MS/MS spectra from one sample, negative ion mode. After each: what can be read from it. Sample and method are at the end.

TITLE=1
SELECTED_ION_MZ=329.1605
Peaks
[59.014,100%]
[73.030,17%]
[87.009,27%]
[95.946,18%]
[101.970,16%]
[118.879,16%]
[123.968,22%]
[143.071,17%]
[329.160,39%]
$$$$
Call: Ion formula probably C16H25O7-. This scan alone may not settle the call. (p = 0.88). Retention time: 545 s. Energy setting: 30.
Peak formulas, by exact mass: 329.160 = precursor; 143.071 = C7H11O3- loss of C9H14O4; 87.009 = C3H3O3-; 73.030 = C3H5O2-; 59.014 = C2H3O2-

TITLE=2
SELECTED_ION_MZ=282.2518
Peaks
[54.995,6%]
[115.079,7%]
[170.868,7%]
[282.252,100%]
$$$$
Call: Ion formula probably C18H33O2-. The selected precursor is its M+1 isotope peak. Retention time: 545 s. Energy setting: 30.

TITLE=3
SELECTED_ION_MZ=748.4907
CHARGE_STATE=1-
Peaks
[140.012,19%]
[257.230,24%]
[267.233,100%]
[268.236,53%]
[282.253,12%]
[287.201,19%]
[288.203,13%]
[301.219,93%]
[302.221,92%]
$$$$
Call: Composition C42H71NO8P-; not identified further. This scan alone may not settle the call. Retention time: 546 s. Energy setting: 30.

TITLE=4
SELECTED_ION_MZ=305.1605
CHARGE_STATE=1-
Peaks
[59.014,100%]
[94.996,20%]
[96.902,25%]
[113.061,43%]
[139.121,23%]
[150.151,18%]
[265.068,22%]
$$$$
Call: Ion formula probably C14H25O7-. This scan alone may not settle the call. (p = 0.74). Retention time: 546 s. Energy setting: 30.
Peak formulas, by exact mass: 113.061 = C6H9O2- loss of C8H16O5; 59.014 = C2H3O2-

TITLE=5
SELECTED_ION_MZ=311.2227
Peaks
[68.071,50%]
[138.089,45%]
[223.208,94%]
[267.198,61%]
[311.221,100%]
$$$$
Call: Ion formula probably C18H31O4-. May be an in-source fragment. The spectrum may be mixed. Retention time: 546 s. Energy setting: 30.

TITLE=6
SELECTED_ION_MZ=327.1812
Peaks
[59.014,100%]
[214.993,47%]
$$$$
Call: Ion formula probably C17H27O6-. This scan alone may not settle the call. (p = 0.83) The spectrum may be mixed. Retention time: 546 s. Energy setting: 30.
Peak formulas, by exact mass: 59.014 = C2H3O2-

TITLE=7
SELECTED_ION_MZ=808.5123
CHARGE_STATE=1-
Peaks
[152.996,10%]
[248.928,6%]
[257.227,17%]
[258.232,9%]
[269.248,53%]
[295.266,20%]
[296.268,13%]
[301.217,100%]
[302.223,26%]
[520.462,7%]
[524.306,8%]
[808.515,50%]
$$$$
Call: Likely the lipid PE 38:6 (C43H74NO8P, [M+HCOO]-). (p = 0.71). Retention time: 547 s. Energy setting: 30.
Peak formulas, by exact mass: 808.515 = precursor; 301.217 = C20H29O2-; 269.248 = C17H33O2-; 257.227 = C19H29-; 152.996 = C3H6O5P-

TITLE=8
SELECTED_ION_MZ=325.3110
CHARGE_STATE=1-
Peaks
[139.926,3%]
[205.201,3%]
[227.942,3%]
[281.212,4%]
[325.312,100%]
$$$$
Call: Composition C21H41O2-; not identified further. This scan alone may not settle the call. Retention time: 547 s. Energy setting: 30.

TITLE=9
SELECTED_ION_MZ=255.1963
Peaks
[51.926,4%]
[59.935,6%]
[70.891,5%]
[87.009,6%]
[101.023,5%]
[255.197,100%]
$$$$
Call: Ion formula probably C15H27O3-. The spectrum may be mixed. Retention time: 547 s. Energy setting: 30.

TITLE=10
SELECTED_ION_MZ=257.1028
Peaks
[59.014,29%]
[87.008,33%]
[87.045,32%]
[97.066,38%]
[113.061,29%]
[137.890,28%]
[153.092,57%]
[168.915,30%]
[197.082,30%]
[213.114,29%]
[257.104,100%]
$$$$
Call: Ion formula probably C12H17O6-. (p = 0.89) The spectrum may be mixed. Retention time: 547 s. Energy setting: 30.
Peak formulas, by exact mass: 257.104 = precursor; 197.082 = C10H13O4- loss of C2H4O2; 153.092 = C9H13O2- loss of C3H4O4; 113.061 = C6H9O2- loss of C6H8O4; 97.066 = C6H9O- loss of C6H8O5; 87.045 = C4H7O2- loss of C8H10O4; 87.008 = C3H3O3- loss of C9H14O3; 59.014 = C2H3O2- loss of C10H14O4

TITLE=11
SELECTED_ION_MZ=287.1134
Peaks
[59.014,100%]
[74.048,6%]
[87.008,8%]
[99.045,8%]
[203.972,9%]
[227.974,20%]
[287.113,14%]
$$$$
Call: Ion formula probably C13H19O7-. (p = 0.56) The spectrum may be mixed. Retention time: 547 s. Energy setting: 30.
Peak formulas, by exact mass: 287.113 = precursor; 99.045 = C5H7O2- loss of C8H12O5; 87.008 = C3H3O3-; 59.014 = C2H3O2-

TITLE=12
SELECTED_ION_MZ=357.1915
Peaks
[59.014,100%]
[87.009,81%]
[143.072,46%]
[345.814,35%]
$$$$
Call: Ion formula probably C18H29O7-. (p = 0.84). Retention time: 547 s. Energy setting: 30.
Peak formulas, by exact mass: 143.072 = C7H11O3-; 87.009 = C3H3O3-; 59.014 = C2H3O2-

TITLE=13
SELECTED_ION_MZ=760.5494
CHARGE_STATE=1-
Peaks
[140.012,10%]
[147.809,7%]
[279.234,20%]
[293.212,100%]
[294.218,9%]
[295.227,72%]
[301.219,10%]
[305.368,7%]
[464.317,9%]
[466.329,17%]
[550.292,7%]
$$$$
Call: C41H79NO9P-; most likely C41H80NO9P as [M-H]-. No structure assigned. Likely class: Glycerophospholipids. (p = 0.75). Retention time: 547 s. Energy setting: 30.
Peak formulas, by exact mass: 466.329 = C23H49NO6P-; 295.227 = C18H31O3-; 293.212 = C18H29O3-; 279.234 = C18H31O2-; 140.012 = C2H7NO4P-

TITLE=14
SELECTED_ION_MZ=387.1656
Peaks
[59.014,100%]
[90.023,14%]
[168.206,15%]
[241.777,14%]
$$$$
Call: Ion formula probably C18H27O9-. (p = 0.90) The spectrum may be mixed. Retention time: 547 s. Energy setting: 30.
Peak formulas, by exact mass: 59.014 = C2H3O2-

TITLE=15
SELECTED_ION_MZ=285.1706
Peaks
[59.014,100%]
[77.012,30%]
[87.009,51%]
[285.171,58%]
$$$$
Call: C15H25O5-; most likely C14H24O3 as [M+HCOO]-. No structure assigned. (p = 0.72) The spectrum may be mixed. Retention time: 548 s. Energy setting: 30.
Peak formulas, by exact mass: 285.171 = precursor; 87.009 = C3H3O3- loss of C12H22O2; 59.014 = C2H3O2-

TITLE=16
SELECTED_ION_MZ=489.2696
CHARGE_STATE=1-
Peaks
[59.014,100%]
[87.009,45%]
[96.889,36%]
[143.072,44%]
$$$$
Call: Ion formula probably C24H41O10-. This scan alone may not settle the call. (p = 0.90) The spectrum may be mixed. Retention time: 548 s. Energy setting: 30.
Peak formulas, by exact mass: 143.072 = C7H11O3-; 87.009 = C3H3O3-; 59.014 = C2H3O2-

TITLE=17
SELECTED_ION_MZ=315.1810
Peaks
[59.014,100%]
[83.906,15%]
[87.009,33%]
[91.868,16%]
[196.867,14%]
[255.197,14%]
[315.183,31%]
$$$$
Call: Ion formula probably C16H27O6-. (p = 0.65) The spectrum may be mixed. Retention time: 548 s. Energy setting: 30.
Peak formulas, by exact mass: 315.183 = precursor; 87.009 = C3H3O3-; 59.014 = C2H3O2-

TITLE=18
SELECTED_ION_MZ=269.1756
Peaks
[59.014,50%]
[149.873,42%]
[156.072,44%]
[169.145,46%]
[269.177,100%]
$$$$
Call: Composition C15H25O4-; not identified further. The spectrum may be mixed. Retention time: 548 s. Energy setting: 30.

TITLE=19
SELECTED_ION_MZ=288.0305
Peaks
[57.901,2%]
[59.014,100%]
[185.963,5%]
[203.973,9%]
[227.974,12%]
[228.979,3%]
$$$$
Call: Formula candidates: C11H12Cl2N3O2- (86% of fragment height). If right, neutral C11H13Cl2N3O2, [M-H]-. If C11H12Cl2N3O2-: main product ions: 227.974 C8H4Cl2N3O-, 203.973 C6H4Cl2N3O-, 185.963 C6H2Cl2N3-, 59.014 C2H3O2-. The spectrum may be mixed. Retention time: 548 s. Energy setting: 30.

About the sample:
Organism or sample type: Caenorhabditis elegans
MS platform: Thermo Orbitrap ID-X Tribrid
Study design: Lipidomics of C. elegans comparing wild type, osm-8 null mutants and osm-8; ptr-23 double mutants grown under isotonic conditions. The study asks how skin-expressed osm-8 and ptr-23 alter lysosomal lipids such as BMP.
Genotype: wild type
Material: whole worms (day 1 adults)
Method: negative mode lipidomics, C18
Medium: NGM plates with OP50, 51 mM NaCl
Time: day 1 adult
Data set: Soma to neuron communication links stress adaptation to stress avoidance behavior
